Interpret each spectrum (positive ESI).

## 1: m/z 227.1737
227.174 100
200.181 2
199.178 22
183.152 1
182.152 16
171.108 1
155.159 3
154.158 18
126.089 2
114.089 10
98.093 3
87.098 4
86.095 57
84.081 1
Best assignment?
Tentatively Cyclo(L-leucyl-leucyl), CC(C)CC1NC(=O)C(CC(C)C)NC1=O or a related isomer (C12H22N2O2, [M+H]+). Confidence 0.51. Eluted at 168 s.
Ranked candidates for C12H22N2O2 [M+H]+: Cyclo(L-leucyl-leucyl), CC(C)CC1NC(=O)C(CC(C)C)NC1=O 0.51; Cyclo-(Leu-Ile), CCC(C)C1N=C(O)C(CC(C)C)N=C1O 0.04; none of these 0.45
Annotated peaks: m/z 86.095 C5H12N+; m/z 154.158 C10H20N+ loss of C2H3NO2; m/z 182.152 C11H20NO+ loss of CH3NO; m/z 199.178 C11H23N2O+ loss of CO; m/z 227.174 C12H23N2O2+ precursor

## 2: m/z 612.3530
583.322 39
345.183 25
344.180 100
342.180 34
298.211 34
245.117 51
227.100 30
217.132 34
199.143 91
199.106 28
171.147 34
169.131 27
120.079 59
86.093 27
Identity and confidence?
No confident formula. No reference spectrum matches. Eluted at 171 s.

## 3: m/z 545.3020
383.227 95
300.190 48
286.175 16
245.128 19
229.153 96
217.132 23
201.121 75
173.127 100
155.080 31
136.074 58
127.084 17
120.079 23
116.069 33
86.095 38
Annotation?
By mass alone: 116.069 C5H10NO2+, 86.095 C5H12N+. Possible markers: 86.095 (leucine or isoleucine immonium). No confident formula. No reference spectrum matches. Eluted at 172 s.

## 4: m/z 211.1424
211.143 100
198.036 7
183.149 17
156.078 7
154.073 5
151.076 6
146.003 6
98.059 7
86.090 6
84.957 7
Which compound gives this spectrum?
Tentatively Cyclo(proline-leucine), CC(C)CC1NC(=O)C2CCCN2C1=O or a related isomer (C11H18N2O2, [M+H]+). A better scan would help confirm this. Confidence 0.54. Eluted at 181 s.
Ranked candidates for C11H18N2O2 [M+H]+: Cyclo(proline-leucine), CC(C)CC1NC(=O)C2CCCN2C1=O 0.36; CCCCC1NC(=O)C2CCCN2C1=O 0.04; none of these 0.60
Annotated peaks: m/z 98.059 C5H8NO+; m/z 151.076 C9H11O2+ loss of C2H8N2; m/z 154.073 C7H10N2O2+•; m/z 183.149 C10H19N2O+ loss of CO; m/z 211.143 C11H19N2O2+ precursor

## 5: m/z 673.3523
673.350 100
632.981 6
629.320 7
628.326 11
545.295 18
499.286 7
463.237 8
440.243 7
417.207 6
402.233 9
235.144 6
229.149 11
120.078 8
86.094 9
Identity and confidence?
Likely formula C31H50N6O9 ([M+Na]+, ion C31H50N6NaO9+). Another ion of the same compound would help confirm this. Confidence 0.77. Eluted at 183 s.
Annotated peaks: m/z 440.243 C26H34NO5+; m/z 628.326 C30H47N5NaO8+ loss of CH3NO; m/z 629.320 C29H46N6NaO8+ loss of C2H4O; m/z 673.350 C31H50N6NaO9+ precursor

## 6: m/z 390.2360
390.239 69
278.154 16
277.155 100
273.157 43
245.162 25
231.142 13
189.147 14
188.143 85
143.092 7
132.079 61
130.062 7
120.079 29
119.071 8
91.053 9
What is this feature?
Tentative composition C21H32N3O4+. Confidence 0.78. Eluted at 184 s.
Annotated peaks: m/z 91.053 C7H7+; m/z 119.071 C5H11O3+; m/z 188.143 C13H18N+; m/z 245.162 C15H21N2O+; m/z 273.157 C16H21N2O2+; m/z 277.155 C15H21N2O3+; m/z 278.154 C19H20NO+; m/z 390.239 C21H32N3O4+ precursor

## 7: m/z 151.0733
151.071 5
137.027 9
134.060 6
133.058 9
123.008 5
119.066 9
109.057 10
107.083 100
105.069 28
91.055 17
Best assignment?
Tentative composition C7H12NaO2+. A better scan would help confirm this. Confidence 0.64. Eluted at 185 s.
Annotated peaks: m/z 91.055 C7H7+ loss of H5NaO2; m/z 151.071 C7H12NaO2+ precursor

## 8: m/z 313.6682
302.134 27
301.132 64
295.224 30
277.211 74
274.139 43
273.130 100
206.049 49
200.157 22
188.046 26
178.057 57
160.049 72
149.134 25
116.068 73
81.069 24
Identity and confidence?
No confident formula. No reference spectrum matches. Eluted at 188 s.

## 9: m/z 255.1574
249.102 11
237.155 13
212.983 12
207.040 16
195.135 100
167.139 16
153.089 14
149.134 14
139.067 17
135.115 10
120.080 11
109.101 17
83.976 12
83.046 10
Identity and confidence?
Precursor loses C2H4O2 to 195.135, C6H10O4 to 109.101. By mass alone: 109.101 C8H13+. No confident formula. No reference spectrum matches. Eluted at 202 s.

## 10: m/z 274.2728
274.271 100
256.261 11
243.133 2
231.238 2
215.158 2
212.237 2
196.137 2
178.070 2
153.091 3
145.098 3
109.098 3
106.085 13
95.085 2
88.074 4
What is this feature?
Likely formula C16H35NO2 ([M+H]+, ion C16H36NO2+). Eluted at 204 s.

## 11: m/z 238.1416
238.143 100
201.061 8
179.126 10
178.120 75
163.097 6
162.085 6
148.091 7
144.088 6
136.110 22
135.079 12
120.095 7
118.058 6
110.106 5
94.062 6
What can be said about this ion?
The ion is C13H20NO3+. A better scan would help confirm this. Eluted at 205 s.

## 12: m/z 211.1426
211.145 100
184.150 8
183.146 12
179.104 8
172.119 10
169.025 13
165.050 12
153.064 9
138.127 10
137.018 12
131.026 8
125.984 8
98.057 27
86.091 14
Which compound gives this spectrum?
The ion is C11H19N2O2+. A better scan would help confirm this. Eluted at 215 s.

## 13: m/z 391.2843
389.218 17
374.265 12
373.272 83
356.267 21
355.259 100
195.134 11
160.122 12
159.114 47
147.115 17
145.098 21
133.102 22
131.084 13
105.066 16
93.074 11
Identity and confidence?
The ion is C24H39O4+. Eluted at 223 s.

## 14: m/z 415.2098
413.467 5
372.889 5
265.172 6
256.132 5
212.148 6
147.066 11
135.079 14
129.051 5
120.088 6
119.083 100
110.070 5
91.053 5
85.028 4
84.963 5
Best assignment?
Tentative composition C24H31O6+. A better scan would help confirm this. Much of the strong signal is not assigned to this ion. Eluted at 238 s.

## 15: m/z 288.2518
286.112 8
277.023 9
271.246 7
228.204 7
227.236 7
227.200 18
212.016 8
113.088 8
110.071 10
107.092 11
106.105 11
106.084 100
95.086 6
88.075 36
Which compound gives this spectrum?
Tentative composition C16H34NO3+. Much of the strong signal is not assigned to this ion. Eluted at 241 s.

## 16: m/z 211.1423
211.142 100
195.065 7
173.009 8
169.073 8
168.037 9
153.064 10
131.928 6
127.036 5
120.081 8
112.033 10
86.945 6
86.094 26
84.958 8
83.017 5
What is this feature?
The ion is C11H19N2O2+. A better scan would help confirm this. Eluted at 251 s.

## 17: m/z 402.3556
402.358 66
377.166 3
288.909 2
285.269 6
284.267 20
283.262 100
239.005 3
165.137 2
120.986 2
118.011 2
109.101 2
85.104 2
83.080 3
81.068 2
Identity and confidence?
Tentative composition C23H48NO4+. A better scan would help confirm this. Confidence 0.83. Eluted at 287 s.
Annotated peaks: m/z 283.262 C18H35O2+; m/z 402.358 C23H48NO4+ precursor

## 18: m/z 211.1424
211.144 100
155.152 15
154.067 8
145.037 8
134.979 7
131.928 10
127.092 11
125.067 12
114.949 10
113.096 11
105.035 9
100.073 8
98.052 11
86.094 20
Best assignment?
The ion is C11H19N2O2+. A better scan would help confirm this. Eluted at 328 s.

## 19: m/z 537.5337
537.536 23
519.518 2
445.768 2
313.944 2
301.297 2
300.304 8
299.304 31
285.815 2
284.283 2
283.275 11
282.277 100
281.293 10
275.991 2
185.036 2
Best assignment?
[M+H]+ of C34H68N2O2; probably N-[2-(hexadecanoylamino)ethyl]hexadecanamide, CCCCCCCCCCCCCCCC(=O)NCCNC(=O)CCCCCCCCCCCCCCC or a near isomer. Class: Fatty Acyls. Confidence 0.72. Eluted at 446 s.
Ranked candidates for C34H68N2O2 [M+H]+: N-[2-(hexadecanoylamino)ethyl]hexadecanamide, CCCCCCCCCCCCCCCC(=O)NCCNC(=O)CCCCCCCCCCCCCCC 0.72; none of these 0.28
Annotated peaks: m/z 281.293 C18H37N2+; m/z 282.277 C18H36NO+; m/z 283.275 C17H35N2O+; m/z 299.304 C18H39N2O+; m/z 537.536 C34H69N2O2+ precursor

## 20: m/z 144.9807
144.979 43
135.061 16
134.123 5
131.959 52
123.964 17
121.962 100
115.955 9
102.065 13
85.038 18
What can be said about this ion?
Tentative composition C2H7ClO3P+. A better scan would help confirm this. Much of the strong signal is not assigned to this ion. Eluted at 521 s.

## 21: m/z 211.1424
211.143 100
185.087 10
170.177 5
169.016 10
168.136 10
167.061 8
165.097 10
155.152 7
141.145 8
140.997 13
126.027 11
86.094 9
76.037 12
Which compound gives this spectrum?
Tentative composition C11H19N2O2+. A better scan would help confirm this. Eluted at 543 s.

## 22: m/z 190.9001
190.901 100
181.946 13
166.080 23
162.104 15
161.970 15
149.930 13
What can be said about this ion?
Tentative composition C3HClNaO2S2+. Eluted at 567 s.

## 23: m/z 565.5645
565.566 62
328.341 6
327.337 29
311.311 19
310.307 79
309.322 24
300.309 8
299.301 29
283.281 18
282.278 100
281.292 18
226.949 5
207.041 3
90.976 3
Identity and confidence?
[M+H]+ of C36H72N2O2; probably N-[2-(hexadecanoylamino)ethyl]octadecanamide, CCCCCCCCCCCCCCCCCC(=O)NCCNC(=O)CCCCCCCCCCCCCCC or a near isomer. A better scan would help confirm this. Confidence 0.73. Eluted at 570 s.
Ranked candidates for C36H72N2O2 [M+H]+: N-[2-(hexadecanoylamino)ethyl]octadecanamide, CCCCCCCCCCCCCCCCCC(=O)NCCNC(=O)CCCCCCCCCCCCCCC 0.73; none of these 0.27
Annotated peaks: m/z 281.292 C18H37N2+; m/z 282.278 C18H36NO+; m/z 310.307 C20H40NO+; m/z 327.337 C20H43N2O+; m/z 565.566 C36H73N2O2+ precursor

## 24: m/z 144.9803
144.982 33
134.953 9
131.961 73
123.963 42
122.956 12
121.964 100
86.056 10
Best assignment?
Tentative composition C2H7ClO3P+. A better scan would help confirm this. Much of the strong signal is not assigned to this ion. Eluted at 585 s.

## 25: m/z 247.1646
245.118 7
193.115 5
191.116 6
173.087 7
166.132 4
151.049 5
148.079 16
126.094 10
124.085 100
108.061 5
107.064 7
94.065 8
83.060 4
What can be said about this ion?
Tentative composition C12H19N6+. A better scan would help confirm this. Much of the strong signal is not assigned to this ion. Eluted at 598 s.

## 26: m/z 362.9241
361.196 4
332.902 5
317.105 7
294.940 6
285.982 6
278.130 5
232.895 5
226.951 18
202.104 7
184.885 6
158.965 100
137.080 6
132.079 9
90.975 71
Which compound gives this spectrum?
Reads as salt cluster ion (C5H5O10Na6+). Confidence 0.97. Eluted at 601 s.

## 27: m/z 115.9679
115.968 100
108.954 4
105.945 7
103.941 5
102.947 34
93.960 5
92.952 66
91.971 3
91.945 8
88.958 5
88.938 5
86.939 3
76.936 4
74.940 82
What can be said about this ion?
Likely inorganic or metal-containing ion. Confidence 0.80. Eluted at 601 s.

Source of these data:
Study organism: Homo sapiens
Acquired on: maXis
Study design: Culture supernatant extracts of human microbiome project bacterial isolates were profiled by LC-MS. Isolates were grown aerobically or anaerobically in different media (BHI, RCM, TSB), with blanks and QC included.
Material: culture supernatant
Medium: brain heart infusion broth
Strain: Clostridiales sp. OBRC5-5
Extract: SPE, 100% methanol elution
Setting: anaerobic
Method: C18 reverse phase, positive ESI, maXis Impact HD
Study: HMP cultures full set
